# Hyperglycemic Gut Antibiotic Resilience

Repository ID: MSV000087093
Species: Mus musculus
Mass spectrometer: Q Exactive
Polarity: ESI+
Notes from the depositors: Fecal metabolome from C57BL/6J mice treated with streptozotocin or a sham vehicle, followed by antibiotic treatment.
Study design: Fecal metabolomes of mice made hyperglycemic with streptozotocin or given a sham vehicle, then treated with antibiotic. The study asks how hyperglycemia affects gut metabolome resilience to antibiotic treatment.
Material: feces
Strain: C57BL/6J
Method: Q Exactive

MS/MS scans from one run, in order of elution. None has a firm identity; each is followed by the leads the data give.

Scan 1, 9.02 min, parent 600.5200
313.2733 Th / 17 C19H37O3+ | 285.2426 Th / 100 C17H33O3+ | 281.2472 Th / 7 C18H33O2+ | 267.2311 Th / 11 C17H31O2+ | 253.2159 Th / 52 C16H29O2+ | 235.2056 Th / 73 C16H27O+ |
217.1950 Th / 47 C16H25+ | 175.1477 Th / 9 C13H19+ | 165.1274 Th / 9 C11H17O+ | 161.1327 Th / 21 C12H17+ | 153.1274 Th / 9 C10H17O+ | 149.1328 Th / 8 C11H17+ |
147.1170 Th / 21 C11H15+ | 139.1121 Th / 7 C9H15O+ | 135.1170 Th / 32 C10H15+ | 133.1015 Th / 26 C10H13+ | 123.1169 Th / 16 C9H15+ | 121.1009 Th / 32 C9H13+ |
119.0855 Th / 17 C9H11+ | 111.1168 Th / 18 C8H15+ | 109.1010 Th / 31 C8H13+ | 107.0856 Th / 17 C8H11+ | 105.0700 Th / 11 C8H9+ | 97.1012 Th / 40 C7H13+ |
97.0646 Th / 9 C6H9O+ | 95.0856 Th / 55 C7H11+ | 93.0700 Th / 21 C7H9+ | 91.0543 Th / 13 C7H7+ | 83.0855 Th / 43 C6H11+ | 81.0699 Th / 52 C6H9+ |
79.0542 Th / 11 C6H7+ | 71.0855 Th / 10 C5H11+ | 69.0700 Th / 67 C5H9+ | 67.0544 Th / 34 C5H7+ | 57.0701 Th / 19 C4H9+ | 55.0545 Th / 38 C4H7+
Assignment: Tentative composition C35H70NO6+.

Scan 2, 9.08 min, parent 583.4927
285.2417 Th / 100 C17H33O3+ | 267.2309 Th / 14 | 263.2357 Th / 9 | 253.2152 Th / 60 | 235.2049 Th / 94 C16H27O+ | 217.1947 Th / 65 C16H25+ |
165.1270 Th / 13 C11H17O+ | 161.1321 Th / 21 C12H17+ | 153.1268 Th / 11 C10H17O+ | 151.1479 Th / 10 C11H19+ | 147.1164 Th / 25 C11H15+ | 139.1114 Th / 13 C9H15O+ |
137.1321 Th / 12 C10H17+ | 137.0959 Th / 9 C9H13O+ | 135.1166 Th / 39 C10H15+ | 133.1010 Th / 27 C10H13+ | 123.1167 Th / 20 C9H15+ | 121.1008 Th / 44 C9H13+ |
119.0852 Th / 27 C9H11+ | 111.1165 Th / 24 C8H15+ | 111.0802 Th / 12 C7H11O+ | 109.1010 Th / 48 C8H13+ | 107.0852 Th / 26 C8H11+ | 105.0695 Th / 25 C8H9+ |
97.1010 Th / 71 C7H13+ | 97.0647 Th / 15 C6H9O+ | 95.0853 Th / 100 C7H11+ | 93.0697 Th / 37 C7H9+ | 91.0539 Th / 18 C7H7+ | 83.0853 Th / 75 C6H11+ |
81.0697 Th / 100 C6H9+ | 79.0540 Th / 30 C6H7+ | 69.0698 Th / 95 C5H9+ | 67.0542 Th / 55 C5H7+ | 57.0700 Th / 21 C4H9+ | 55.0544 Th / 62 C4H7+
Assignment: Tentative composition C35H67O6+. This ion alone may not settle the call. Confidence 0.53.

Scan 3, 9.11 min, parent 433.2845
433.2842 Th / 100 C28H37N2O2+ (precursor) | 418.2577 Th / 11 | 417.2526 Th / 4 C27H33N2O2+ | 416.2582 Th / 4 C28H34NO2+ | 403.2355 Th / 2 | 389.2182 Th / 2 |
377.2219 Th / 13 C24H29N2O2+ | 375.2061 Th / 26 C24H27N2O2+ | 372.1945 Th / 3 | 362.1995 Th / 2 | 361.1884 Th / 4 | 349.1916 Th / 4 C22H25N2O2+ |
347.1747 Th / 4 C22H23N2O2+ | 346.1664 Th / 2 | 333.1595 Th / 9 C21H21N2O2+ | 317.1651 Th / 3 C21H21N2O+ | 258.1848 Th / 4 C17H24NO+ | 231.1489 Th / 21 C14H19N2O+ |
216.1399 Th / 32 | 214.1227 Th / 6 C14H16NO+ | 203.1177 Th / 20 C12H15N2O+ | 202.1229 Th / 7 C13H16NO+ | 201.1147 Th / 3 | 188.1076 Th / 35 C12H14NO+ |
188.0935 Th / 7 | 187.0987 Th / 5 C12H13NO+• | 186.0914 Th / 4 C12H12NO+ | 174.0914 Th / 2 C11H12NO+ | 173.0834 Th / 6 C11H11NO+• | 171.1043 Th / 2 |
160.1122 Th / 2 C11H14N+ | 160.0991 Th / 2 | 159.1042 Th / 2 | 151.0750 Th / 2 C9H11O2+ | 112.9997 Th / 2 | 105.0699 Th / 2 C8H9+
Assignment: Likely CCOc1ccc2c(c1)C(C)=CC(C)(C)N2c1cc(OCC)cc2c1NC(C)(C)C=C2C (C28H36N2O2, [M+H]+). Class: Quinolines and derivatives. Confidence 0.80.
Candidates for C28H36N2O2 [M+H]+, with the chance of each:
CCOc1ccc2c(c1)C(C)=CC(C)(C)N2c1cc(OCC)cc2c1NC(C)(C)C=C2C (0.80)
something else (0.20)

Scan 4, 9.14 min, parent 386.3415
386.3403 Th / 38 C26H44NO+ (precursor) | 368.1191 Th / 4 | 309.3148 Th / 4 | 304.2630 Th / 3 | 122.0963 Th / 19 C8H12N+ | 105.0699 Th / 100 C8H9+ |
103.0542 Th / 4 | 93.0694 Th / 3 | 79.0541 Th / 5 C6H7+ | 69.0698 Th / 7 C5H9+ | 55.0544 Th / 7 C4H7+
Assignment: A weak lead: FA 18:1 amide of phenethylamine, C26H43NO, [M+H]+. Confidence 0.51.

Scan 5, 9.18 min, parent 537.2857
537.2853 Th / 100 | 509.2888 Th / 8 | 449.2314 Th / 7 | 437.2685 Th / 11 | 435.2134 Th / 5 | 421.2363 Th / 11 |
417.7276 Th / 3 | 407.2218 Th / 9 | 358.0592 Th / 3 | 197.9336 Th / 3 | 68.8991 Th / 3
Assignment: Mass differences fit CO to 509.2888. Formula candidates: C32H41O7+ (62% of fragment height). Top candidate: [M+H]+ of C32H40O7. If C32H41O7+: main product ions: 509.2888 C31H41O6+, 449.2314 C28H33O5+, 437.2685 C28H37O4+, 421.2363 C27H33O4+, 407.2218 C26H31O4+. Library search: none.

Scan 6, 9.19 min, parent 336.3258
336.3254 Th / 100 C22H42NO+ (precursor) | 299.2189 Th / 3 | 241.7674 Th / 3 | 103.1395 Th / 3 | 98.9120 Th / 2 | 98.0599 Th / 33 C5H8NO+ |
83.0852 Th / 4 C6H11+ | 72.0808 Th / 31 C4H10N+ | 70.0651 Th / 3 C4H8N+ | 69.0698 Th / 3 C5H9+ | 55.0545 Th / 13 C4H7+
Assignment: Ion C22H42NO+, likely [M+H]+ of C22H41NO; structure open. Class: Pyrrolidines. Confidence 0.96.

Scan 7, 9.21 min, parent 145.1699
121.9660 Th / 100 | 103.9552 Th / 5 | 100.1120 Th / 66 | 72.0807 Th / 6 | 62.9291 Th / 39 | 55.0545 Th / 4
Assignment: Ion C8H21N2+, likely [M+H]+ of C8H20N2; structure open. Much of the strong signal is not assigned to this ion.

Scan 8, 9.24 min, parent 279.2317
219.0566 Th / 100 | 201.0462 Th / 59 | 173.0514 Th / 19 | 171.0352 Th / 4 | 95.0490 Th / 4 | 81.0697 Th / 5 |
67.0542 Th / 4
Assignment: The ion is C18H31O2+. A better scan would help confirm this.

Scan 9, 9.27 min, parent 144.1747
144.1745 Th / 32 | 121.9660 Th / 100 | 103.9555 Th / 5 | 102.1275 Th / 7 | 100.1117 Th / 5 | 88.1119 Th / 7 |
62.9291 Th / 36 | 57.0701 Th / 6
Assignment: Tentative composition C9H22N+. Much of the strong signal is not assigned to this ion.

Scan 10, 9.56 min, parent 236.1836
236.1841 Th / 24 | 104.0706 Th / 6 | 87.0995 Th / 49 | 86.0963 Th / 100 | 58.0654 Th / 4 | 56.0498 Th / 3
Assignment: Low-mass fragments fit 104.0706 C4H10NO2+, 86.0963 C5H12N+. No formula scored well. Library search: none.

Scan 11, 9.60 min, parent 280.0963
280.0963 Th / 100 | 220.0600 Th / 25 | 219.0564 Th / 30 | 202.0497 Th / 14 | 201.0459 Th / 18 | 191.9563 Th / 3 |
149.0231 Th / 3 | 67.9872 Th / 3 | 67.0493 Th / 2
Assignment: Likely calcium adduct ion: CaC11H18N3O3+. Confidence 0.67.

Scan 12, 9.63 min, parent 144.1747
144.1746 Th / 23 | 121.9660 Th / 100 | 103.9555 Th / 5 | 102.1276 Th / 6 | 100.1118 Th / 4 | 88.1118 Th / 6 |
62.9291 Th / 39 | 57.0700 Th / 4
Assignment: Tentative composition C9H22N+. Much of the strong signal is not assigned to this ion.

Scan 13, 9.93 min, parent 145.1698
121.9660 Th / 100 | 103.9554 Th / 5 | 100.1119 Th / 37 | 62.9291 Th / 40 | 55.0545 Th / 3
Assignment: Ion C8H21N2+, likely [M+H]+ of C8H20N2; structure open. Much of the strong signal is not assigned to this ion.
